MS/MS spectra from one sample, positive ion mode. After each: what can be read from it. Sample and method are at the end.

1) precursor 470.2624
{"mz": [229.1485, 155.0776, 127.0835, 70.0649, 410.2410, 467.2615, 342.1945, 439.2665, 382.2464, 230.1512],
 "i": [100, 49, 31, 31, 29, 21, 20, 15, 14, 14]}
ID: Tentative composition C21H36N5O7+. The call may need more than this one scan. Observed at 4.1 min.

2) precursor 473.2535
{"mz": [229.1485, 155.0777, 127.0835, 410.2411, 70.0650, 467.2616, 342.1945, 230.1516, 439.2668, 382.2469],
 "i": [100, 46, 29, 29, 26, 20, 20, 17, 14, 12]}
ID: Mass differences fit H2S to 439.2668. By mass alone: 70.0650 C4H8N+. Observed at 4.1 min.

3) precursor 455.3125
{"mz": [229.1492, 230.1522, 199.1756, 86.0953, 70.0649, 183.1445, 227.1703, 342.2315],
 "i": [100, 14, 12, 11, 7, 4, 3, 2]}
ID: By mass alone: 86.0953 C5H12N+, 70.0649 C4H8N+. Observed at 4.1 min.

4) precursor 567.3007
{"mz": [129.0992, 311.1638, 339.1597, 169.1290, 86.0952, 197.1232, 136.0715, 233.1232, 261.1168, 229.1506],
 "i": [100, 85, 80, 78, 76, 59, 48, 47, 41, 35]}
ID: No confident match or formula. Observed at 4.1 min.

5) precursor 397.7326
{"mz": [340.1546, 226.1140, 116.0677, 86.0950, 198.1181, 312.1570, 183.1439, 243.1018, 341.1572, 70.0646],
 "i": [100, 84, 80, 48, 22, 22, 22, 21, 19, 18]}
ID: By mass alone: 70.0646 C4H8N+. Observed at 4.2 min.

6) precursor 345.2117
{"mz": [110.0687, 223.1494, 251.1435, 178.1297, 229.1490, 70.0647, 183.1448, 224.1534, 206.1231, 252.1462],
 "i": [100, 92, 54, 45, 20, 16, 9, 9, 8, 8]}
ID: By mass alone: 70.0647 C4H8N+. Observed at 4.2 min.

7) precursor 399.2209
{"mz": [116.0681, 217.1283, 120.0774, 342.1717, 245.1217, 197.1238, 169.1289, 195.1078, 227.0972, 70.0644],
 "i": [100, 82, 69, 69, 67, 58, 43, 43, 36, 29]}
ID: By mass alone: 70.0644 C4H8N+. Observed at 4.2 min.

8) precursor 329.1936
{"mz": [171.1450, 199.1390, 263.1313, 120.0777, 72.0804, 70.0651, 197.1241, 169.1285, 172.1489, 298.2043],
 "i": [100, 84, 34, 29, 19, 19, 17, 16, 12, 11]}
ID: By mass alone: 72.0804 C4H10N+, 70.0651 C4H8N+. Observed at 4.3 min.

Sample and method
Source given for the study: food metagenome
Instrument: maXis
This injection: extract: ethanol-water; material: food; method: C18 reverse phase, positive ESI, maXis Impact HD
Title: GFOP - Food - Plate1-26;28
